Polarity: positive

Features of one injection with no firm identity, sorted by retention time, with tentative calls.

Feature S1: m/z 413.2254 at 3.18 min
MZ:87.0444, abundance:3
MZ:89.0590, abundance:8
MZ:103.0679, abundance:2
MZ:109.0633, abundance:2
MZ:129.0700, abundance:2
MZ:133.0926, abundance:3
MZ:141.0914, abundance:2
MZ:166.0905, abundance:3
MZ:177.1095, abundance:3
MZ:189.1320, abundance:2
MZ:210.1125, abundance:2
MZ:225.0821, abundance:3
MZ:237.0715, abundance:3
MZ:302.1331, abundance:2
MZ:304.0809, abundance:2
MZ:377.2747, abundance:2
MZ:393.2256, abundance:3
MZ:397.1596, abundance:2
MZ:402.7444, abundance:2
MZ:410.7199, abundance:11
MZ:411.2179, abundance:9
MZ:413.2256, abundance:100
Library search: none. Formula: undetermined. Low-mass fragments fit 141.0914 C8H13O2+, 129.0700 C10H9+, 89.0590 C4H9O2+, 87.0444 C4H7O2+. Possible markers: 89.0590 (polyethylene glycol unit).

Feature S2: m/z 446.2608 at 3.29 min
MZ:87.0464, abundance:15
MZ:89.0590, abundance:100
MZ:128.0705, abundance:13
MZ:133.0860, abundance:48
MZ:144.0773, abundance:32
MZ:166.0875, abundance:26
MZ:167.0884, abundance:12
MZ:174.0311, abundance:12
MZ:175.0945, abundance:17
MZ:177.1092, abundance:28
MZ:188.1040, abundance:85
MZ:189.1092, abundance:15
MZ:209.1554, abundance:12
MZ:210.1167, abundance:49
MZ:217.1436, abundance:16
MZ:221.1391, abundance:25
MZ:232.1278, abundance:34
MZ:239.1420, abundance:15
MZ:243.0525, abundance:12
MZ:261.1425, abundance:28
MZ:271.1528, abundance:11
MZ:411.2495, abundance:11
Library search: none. Formula: undetermined. Low-mass fragments fit 133.0860 C6H13O3+, 128.0705 C6H10NO2+, 89.0590 C4H9O2+. Possible markers: 133.0860 (polyethylene glycol unit), 89.0590 (polyethylene glycol unit).

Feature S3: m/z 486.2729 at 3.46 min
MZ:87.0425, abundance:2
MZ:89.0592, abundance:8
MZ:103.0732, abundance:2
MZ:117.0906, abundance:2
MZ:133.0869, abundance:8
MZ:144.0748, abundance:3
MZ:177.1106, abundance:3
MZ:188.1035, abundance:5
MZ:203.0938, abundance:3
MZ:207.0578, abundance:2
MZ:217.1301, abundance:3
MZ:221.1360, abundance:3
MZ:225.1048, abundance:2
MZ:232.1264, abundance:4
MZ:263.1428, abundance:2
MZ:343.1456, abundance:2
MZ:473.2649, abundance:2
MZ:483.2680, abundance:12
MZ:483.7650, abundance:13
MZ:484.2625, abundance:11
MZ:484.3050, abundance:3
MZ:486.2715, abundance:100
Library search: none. Formula: undetermined. Low-mass fragments fit 117.0906 C6H13O2+, 89.0592 C4H9O2+. Possible markers: 89.0592 (polyethylene glycol unit).

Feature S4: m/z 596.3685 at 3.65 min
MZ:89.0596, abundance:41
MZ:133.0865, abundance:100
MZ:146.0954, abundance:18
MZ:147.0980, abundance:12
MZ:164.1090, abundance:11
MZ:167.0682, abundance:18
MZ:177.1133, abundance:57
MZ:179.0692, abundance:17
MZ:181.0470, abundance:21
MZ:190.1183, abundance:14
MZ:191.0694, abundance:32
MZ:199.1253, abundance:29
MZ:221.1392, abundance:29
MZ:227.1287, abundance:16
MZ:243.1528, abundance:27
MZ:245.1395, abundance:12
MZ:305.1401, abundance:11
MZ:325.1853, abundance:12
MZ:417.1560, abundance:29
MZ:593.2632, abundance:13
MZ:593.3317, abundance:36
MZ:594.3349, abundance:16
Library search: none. Formula: undetermined. Low-mass fragments fit 89.0596 C4H9O2+. Possible markers: 89.0596 (polyethylene glycol unit).

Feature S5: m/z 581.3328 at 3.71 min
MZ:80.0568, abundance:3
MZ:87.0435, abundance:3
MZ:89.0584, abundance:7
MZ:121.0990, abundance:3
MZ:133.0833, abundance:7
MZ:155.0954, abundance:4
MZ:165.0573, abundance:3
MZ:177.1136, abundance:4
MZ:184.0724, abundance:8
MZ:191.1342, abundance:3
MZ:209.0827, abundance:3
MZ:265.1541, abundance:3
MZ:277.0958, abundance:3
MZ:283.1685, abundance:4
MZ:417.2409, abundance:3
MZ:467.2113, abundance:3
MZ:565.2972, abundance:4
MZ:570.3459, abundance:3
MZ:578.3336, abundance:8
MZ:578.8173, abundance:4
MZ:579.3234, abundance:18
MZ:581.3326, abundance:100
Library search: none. Formula: undetermined. Low-mass fragments fit 87.0435 C4H7O2+.

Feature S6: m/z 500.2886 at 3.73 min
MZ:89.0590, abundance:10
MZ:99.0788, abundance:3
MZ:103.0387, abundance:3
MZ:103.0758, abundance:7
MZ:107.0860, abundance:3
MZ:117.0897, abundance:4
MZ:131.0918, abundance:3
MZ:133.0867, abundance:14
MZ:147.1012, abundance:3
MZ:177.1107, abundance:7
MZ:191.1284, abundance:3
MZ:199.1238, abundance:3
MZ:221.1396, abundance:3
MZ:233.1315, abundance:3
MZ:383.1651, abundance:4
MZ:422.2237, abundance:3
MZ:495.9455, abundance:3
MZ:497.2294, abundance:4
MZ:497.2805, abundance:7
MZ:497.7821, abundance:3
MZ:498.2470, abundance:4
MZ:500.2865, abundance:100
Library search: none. Formula: undetermined. Low-mass fragments fit 147.1012 C7H15O3+, 107.0860 C8H11+, 103.0758 C5H11O2+, 103.0387 C4H7O3+, 89.0590 C4H9O2+. Possible markers: 89.0590 (polyethylene glycol unit).

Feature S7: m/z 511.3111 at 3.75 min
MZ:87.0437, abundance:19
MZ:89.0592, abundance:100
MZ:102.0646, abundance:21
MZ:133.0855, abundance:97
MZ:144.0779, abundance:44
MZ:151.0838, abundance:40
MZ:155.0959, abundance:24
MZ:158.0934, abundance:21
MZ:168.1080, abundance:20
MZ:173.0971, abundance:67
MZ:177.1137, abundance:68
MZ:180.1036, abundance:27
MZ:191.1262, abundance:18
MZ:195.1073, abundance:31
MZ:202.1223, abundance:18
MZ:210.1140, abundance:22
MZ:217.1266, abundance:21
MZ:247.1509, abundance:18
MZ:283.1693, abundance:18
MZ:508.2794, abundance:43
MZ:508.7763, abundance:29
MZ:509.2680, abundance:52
Ion formula C24H47O11+; adduct and structure open. This scan alone may not settle the call.

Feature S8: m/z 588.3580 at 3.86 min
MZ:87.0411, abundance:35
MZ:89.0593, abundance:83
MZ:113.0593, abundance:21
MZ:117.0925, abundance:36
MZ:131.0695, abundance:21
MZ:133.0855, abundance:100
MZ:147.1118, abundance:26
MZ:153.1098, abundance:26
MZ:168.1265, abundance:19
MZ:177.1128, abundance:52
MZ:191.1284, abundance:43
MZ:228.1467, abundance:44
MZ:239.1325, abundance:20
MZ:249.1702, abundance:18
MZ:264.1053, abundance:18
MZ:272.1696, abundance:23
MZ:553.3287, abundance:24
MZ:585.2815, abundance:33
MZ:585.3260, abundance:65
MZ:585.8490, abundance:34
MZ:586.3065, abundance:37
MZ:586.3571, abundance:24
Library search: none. Formula: undetermined. Low-mass fragments fit 147.1118 C6H15N2O2+, 133.0855 C6H13O3+, 113.0593 C6H9O2+, 89.0593 C4H9O2+. Possible markers: 133.0855 (polyethylene glycol unit), 89.0593 (polyethylene glycol unit).

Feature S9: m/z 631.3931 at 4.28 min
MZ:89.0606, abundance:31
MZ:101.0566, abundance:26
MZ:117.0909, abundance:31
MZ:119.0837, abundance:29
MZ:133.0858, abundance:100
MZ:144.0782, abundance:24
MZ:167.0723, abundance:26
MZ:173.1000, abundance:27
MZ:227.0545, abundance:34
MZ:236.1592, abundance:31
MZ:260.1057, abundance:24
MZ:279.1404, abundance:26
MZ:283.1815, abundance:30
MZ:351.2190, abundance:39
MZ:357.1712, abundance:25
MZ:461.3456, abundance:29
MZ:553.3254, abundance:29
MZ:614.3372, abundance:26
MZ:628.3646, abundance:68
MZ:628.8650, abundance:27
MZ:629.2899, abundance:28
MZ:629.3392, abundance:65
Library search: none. Formula: undetermined. Low-mass fragments fit 133.0858 C6H13O3+, 117.0909 C6H13O2+. Possible markers: 133.0858 (polyethylene glycol unit).

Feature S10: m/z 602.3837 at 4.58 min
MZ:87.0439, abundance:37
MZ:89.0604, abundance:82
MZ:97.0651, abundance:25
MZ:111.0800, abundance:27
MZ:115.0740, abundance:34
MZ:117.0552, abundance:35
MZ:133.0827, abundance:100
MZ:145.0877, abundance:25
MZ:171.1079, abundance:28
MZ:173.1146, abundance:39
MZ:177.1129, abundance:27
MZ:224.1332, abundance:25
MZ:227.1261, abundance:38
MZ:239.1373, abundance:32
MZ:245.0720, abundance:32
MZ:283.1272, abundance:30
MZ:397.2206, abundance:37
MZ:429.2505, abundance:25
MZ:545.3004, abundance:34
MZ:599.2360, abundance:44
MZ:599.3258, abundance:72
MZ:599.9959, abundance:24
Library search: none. Formula: undetermined. Low-mass fragments fit 97.0651 C6H9O+, 87.0439 C4H7O2+.

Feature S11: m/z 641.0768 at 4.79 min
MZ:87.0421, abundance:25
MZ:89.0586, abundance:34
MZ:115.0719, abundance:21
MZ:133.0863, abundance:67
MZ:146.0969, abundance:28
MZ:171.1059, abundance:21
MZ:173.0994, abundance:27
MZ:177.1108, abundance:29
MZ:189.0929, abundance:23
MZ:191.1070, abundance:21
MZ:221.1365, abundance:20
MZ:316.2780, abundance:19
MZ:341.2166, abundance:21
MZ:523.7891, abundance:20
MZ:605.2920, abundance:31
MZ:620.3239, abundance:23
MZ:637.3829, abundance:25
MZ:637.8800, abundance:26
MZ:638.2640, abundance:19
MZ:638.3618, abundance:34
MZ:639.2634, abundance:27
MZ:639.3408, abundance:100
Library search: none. Formula: undetermined. Low-mass fragments fit 146.0969 C10H12N+, 133.0863 C6H13O3+. Possible markers: 133.0863 (polyethylene glycol unit).

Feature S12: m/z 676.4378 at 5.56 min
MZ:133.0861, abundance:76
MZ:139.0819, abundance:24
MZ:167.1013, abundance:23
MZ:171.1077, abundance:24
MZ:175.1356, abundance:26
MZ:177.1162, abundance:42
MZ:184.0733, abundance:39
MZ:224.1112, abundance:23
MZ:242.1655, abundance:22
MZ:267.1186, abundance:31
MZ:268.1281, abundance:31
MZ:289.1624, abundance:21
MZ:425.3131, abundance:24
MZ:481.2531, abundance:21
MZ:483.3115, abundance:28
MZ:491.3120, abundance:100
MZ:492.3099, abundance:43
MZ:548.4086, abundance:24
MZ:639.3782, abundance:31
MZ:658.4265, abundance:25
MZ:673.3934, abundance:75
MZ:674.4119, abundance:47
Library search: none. Formula: undetermined. Precursor loses H2O to 658.4265. Low-mass fragments fit 133.0861 C6H13O3+. Possible markers: 133.0861 (polyethylene glycol unit).

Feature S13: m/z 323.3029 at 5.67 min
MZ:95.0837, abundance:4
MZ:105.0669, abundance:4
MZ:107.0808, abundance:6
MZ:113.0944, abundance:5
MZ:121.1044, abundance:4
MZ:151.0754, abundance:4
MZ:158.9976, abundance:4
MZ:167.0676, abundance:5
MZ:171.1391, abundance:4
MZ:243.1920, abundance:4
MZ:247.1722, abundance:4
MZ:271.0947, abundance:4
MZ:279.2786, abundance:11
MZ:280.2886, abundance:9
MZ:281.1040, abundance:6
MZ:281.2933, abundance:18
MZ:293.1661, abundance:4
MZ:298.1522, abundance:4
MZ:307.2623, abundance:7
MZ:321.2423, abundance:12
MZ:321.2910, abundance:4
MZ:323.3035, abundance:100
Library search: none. Formula: undetermined. Low-mass fragments fit 107.0808 C3H11N2O2+.

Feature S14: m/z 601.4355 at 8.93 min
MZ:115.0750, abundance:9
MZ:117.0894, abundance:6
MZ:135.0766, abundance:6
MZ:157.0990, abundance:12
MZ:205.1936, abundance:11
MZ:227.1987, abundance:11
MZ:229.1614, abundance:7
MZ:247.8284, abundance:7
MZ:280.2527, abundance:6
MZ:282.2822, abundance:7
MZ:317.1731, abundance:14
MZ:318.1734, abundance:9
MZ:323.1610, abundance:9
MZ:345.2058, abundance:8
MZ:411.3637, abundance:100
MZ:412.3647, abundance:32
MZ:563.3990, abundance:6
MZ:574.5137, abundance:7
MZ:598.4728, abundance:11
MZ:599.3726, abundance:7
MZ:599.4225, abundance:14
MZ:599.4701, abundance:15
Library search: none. Formula: undetermined. Low-mass fragments fit 115.0750 C6H11O2+.
